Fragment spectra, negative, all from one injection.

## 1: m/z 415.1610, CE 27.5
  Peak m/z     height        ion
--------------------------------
   59.0138         26
   71.0138         35
  135.0452         25
  145.0296         23
  146.0373        599 C9H6O2-•
  147.0407         35
  161.0607        177 C10H9O2-
  163.0401         21
  164.0479        402 C9H8O3-•
  165.0511         23
  179.0713        999 C10H11O3-
  180.0746         63
Annotation: [M-H]- of C19H28O10; a weak lead is COc1cc(C=CCO)ccc1OC(CO)COC1OC(CO)C(O)C(O)C1O or something close to it. Confidence 0.52.
Ranked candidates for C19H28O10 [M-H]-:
COc1cc(C=CCO)ccc1OC(CO)COC1OC(CO)C(O)C(O)C1O 0.32
other 0.68

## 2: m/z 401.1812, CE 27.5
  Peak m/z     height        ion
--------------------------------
   59.0138        584  C2H3O2-
   73.0294         33
   89.0244        107  C3H5O3-
   99.0451         31
  103.0401         36
  149.0455        612  C5H9O5-
  150.0490         25
  153.0193         25
  165.1285         80 C11H17O-
  191.0564         30
  207.1387         97 C13H19O2-
  209.1179         95
  225.1498         52 C13H21O3-
  251.1293         59 C14H19O4-
  269.1393        999
  270.1432         73
  401.1814        206 C19H29O9- precursor
Annotation: Likely formula C19H30O9 ([M-H]-, ion C19H29O9-). Confidence 0.91.

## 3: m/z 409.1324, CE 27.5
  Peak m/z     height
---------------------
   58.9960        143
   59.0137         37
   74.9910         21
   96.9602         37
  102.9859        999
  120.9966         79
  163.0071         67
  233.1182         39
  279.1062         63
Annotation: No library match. Ranked ion formulas (unconfirmed): C20H25O7S-, score 0.37.

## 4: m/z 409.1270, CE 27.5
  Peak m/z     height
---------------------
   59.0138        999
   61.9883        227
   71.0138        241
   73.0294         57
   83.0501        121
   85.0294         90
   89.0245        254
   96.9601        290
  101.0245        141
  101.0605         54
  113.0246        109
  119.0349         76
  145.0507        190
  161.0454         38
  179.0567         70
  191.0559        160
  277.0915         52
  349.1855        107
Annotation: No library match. Formula: undetermined. Small ions: 113.0246 C5H5O3-, 101.0245 C4H5O3-, 89.0245 C3H5O3-, 85.0294 C4H5O2-, 83.0501 C5H7O-, 73.0294 C3H5O2-, 71.0138 C3H3O2-, 59.0138 C2H3O2-. Commonly read as 89.0245 (lactate), though other structures fit.

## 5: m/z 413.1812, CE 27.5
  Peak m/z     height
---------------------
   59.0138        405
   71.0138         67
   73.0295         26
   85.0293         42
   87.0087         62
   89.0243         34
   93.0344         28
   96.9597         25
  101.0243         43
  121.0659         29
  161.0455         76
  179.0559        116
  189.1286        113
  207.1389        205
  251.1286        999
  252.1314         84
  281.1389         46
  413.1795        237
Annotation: Likely formula C20H30O9 ([M-H]-, ion C20H29O9-).

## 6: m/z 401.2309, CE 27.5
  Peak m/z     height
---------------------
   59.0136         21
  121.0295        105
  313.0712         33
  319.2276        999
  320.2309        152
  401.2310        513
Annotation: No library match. Formula: undetermined. Small ions: 121.0295 C7H5O2-.

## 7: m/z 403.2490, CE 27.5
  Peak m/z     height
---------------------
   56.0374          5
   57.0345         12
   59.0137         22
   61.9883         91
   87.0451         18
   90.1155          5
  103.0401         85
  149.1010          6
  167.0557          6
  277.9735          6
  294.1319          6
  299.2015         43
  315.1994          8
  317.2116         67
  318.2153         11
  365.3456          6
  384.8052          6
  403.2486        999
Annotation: Tentative composition C24H35O5-.

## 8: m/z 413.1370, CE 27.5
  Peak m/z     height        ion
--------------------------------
   70.9028        230
   99.0451        999  C5H7O2-
  233.1190        299 C14H17O3-
  250.2203        274
  366.9685        267
Annotation: Tentative composition C20H26ClO7-. Confidence 0.84.

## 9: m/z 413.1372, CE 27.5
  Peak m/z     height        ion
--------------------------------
   50.0198         58
   59.0138        783  C2H3O2-
   71.0136        269  C3H3O2-
   71.0726        112
   73.0293        100  C3H5O2-
   85.0294        124  C4H5O2-
   87.0452        118  C4H7O2-
   89.0243        193  C3H5O3-
  101.0245        270  C4H5O3-
  113.0243         93  C5H5O3-
  135.0813        107  C9H11O-
  219.1750         59
  233.1536        121
  235.1333        141
  244.9768         57
  251.1654        999 C15H23O3-
  252.1681        107
  413.1361        129 C20H26ClO7- precursor
Annotation: Tentative composition C20H26ClO7-. Confidence 0.70.

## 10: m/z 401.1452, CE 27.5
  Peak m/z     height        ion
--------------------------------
   59.0138        999  C2H3O2-
   71.0138        205  C3H3O2-
   73.0295         47  C3H5O2-
   85.0295         79  C4H5O2-
   89.0244         94  C3H5O3-
  101.0244        139  C4H5O3-
  113.0246         72  C5H5O3-
  119.0349         32
  139.0765        127 C8H11O2-
  146.0373        177 C9H6O2-•
  161.0457         50  C6H9O5-
  161.0609         70 C10H9O2-
  164.0479        102 C9H8O3-•
  168.0791         65
  179.0713        483 C10H11O3-
  191.1079         51 C12H15O2-
  221.1183         34
  239.1291         39
Annotation: [M+CH3COO]- of C16H22O8; a weak lead is coniferin, COc1cc(C=CCO)ccc1OC1OC(CO)C(O)C(O)C1O or something close to it. Class: Organooxygen compounds. Confidence 0.63.
Ranked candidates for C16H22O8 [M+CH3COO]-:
coniferin, COc1cc(C=CCO)ccc1OC1OC(CO)C(O)C(O)C1O 0.63
COc1ccc(C=CCO)cc1OC1OC(CO)C(O)C(O)C1O 0.03
other 0.34

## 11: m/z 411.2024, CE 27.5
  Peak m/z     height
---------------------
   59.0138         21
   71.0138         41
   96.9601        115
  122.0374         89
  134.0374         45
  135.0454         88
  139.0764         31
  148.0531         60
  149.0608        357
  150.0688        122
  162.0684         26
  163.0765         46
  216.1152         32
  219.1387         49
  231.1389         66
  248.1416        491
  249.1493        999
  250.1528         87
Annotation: Likely formula C21H32O8 ([M-H]-, ion C21H31O8-).

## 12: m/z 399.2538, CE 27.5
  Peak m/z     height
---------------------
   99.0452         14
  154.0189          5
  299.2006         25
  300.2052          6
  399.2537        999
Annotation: Tentative composition C25H35O4-.

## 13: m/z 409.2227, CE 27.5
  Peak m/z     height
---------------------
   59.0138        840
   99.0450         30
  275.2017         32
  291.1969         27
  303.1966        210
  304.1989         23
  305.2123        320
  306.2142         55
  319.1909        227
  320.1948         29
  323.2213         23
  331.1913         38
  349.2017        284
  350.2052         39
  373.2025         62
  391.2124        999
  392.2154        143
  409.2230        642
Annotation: Ion formula C22H33O7-; adduct and structure open.

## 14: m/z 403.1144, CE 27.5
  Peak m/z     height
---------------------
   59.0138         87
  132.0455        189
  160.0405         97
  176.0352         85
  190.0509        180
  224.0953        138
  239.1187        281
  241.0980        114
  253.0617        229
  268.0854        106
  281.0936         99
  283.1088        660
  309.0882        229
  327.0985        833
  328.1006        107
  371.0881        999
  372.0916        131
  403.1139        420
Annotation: Likely formula C19H20N2O8 ([M-H]-, ion C19H19N2O8-).

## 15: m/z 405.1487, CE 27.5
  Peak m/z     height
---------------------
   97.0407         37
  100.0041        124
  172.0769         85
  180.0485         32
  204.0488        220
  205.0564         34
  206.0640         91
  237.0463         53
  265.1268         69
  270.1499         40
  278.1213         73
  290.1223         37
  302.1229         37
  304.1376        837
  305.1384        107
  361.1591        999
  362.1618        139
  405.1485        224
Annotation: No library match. Formula: undetermined. Precursor loses CO2 to 361.1591. Small ions: 172.0769 C11H10NO-, 100.0041 C3H2NO3-.

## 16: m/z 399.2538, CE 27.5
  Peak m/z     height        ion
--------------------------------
   76.9989          6
   81.0344         48   C5H5O-
   99.0452          9  C5H7O2-
  112.9888          5   C4HO4-
  299.1996         12
  317.2123         47 C20H29O3- (loss of C5H6O)
  318.2141          8
  399.2538        999 C25H35O4- precursor
Annotation: Tentative composition C25H35O4-. Confidence 0.88.

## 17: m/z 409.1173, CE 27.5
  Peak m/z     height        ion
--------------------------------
   59.0138         87  C2H3O2-
   71.0138         34  C3H3O2-
   79.9574         52
   80.9652         14
   85.0296         18
   89.0245         21
   95.9523         51
   96.9601        689    HO4S-
  101.0246         24
  138.9710         14
  150.9704         15
  177.0404         47  C6H9O6-
  225.0076         17
  241.0023         40 C6H9O8S-
  256.9974         56 C6H9O9S-
  409.1171        999 C16H25O10S- precursor
Annotation: Likely formula C16H26O10S ([M-H]-, ion C16H25O10S-). Confidence 0.87.

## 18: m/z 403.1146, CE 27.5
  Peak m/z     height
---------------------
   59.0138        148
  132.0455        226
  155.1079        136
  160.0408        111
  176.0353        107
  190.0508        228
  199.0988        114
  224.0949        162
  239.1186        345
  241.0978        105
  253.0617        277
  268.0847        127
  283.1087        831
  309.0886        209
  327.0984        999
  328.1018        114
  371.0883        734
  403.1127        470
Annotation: Likely formula C19H20N2O8 ([M-H]-, ion C19H19N2O8-).

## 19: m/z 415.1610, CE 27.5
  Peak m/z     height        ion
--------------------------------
   59.0138        894  C2H3O2-
   71.0138        372  C3H3O2-
   73.0294        119  C3H5O2-
   85.0295        247  C4H5O2-
   87.0089         96  C3H3O3-
   89.0245        167  C3H5O3-
  101.0244        246  C4H5O3-
  113.0245        212  C5H5O3-
  163.0400        102  C9H7O3-
  181.0508        228  C9H9O4-
  191.0560        122 C7H11O6-
  196.0740        286 C10H12O4-•
  211.0976        373 C11H15O4-
  283.1548        302
  355.1400        712 C17H23O8- (loss of C2H4O2)
  356.1422        101
  373.1498        999
  374.1535        103
Annotation: Ion formula C19H27O10-; adduct and structure open. Confidence 1.00.

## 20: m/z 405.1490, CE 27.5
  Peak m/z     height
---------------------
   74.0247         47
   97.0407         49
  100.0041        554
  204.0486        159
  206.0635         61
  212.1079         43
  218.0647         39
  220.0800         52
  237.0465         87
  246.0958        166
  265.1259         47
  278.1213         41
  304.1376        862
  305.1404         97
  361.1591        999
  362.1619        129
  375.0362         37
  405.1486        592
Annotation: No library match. Formula: undetermined. Precursor loses CO2 to 361.1591. Small ions: 100.0041 C3H2NO3-.

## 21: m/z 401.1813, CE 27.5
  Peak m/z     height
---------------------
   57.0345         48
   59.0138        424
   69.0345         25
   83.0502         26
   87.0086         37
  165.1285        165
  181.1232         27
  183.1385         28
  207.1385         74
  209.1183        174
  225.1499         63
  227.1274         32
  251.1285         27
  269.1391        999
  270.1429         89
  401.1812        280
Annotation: Likely formula C19H30O9 ([M-H]-, ion C19H29O9-).

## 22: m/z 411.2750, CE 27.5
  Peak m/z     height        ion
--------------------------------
   59.0138        999  C2H3O2-
   78.9594         27
  138.0389         26
  231.9704         28
Annotation: Likely formula C23H40O6 ([M-H]-, ion C23H39O6-). Confidence 0.82.

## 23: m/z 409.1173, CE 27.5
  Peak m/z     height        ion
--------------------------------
   59.0139         23
   71.0139         17
   79.9575         27
   80.9650         16
   95.9521         19
   96.9601        694    HO4S-
  138.9710         40 C2H3O5S-
  150.0322         17
  165.0558         24
  177.0406         37  C6H9O6-
  198.9919         48 C4H7O7S-
  241.0021         27
  256.9975         24
  325.0598         21
  409.1172        999 C16H25O10S- precursor
Annotation: Likely formula C16H26O10S ([M-H]-, ion C16H25O10S-). Confidence 0.86.

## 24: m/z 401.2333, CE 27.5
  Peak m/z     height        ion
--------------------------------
   59.0136         11
   61.9882         16
   99.0452        489  C5H7O2-
  100.0485         12
  121.0296         56  C7H5O2-
  257.1909         12
  313.0722         19
  319.1904         37
  401.2326        999 C24H33O5- precursor
Annotation: Likely formula C24H34O5 ([M-H]-, ion C24H33O5-). Confidence 0.71.

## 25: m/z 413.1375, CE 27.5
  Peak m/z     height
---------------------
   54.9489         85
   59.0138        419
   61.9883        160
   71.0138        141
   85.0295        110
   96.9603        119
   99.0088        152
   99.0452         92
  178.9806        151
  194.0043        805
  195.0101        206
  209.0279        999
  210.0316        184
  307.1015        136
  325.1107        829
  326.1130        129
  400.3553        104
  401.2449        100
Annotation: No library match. Formula: undetermined. Small ions: 99.0452 C5H7O2-, 99.0088 C4H3O3-, 85.0295 C4H5O2-, 71.0138 C3H3O2-, 59.0138 C2H3O2-.

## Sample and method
Organism listed for the study: Helianthus annuus
Acquired on: Q Exactive
Data set: Reference metabolome of Helianthus annuus, several tissues, redundant spectra removed
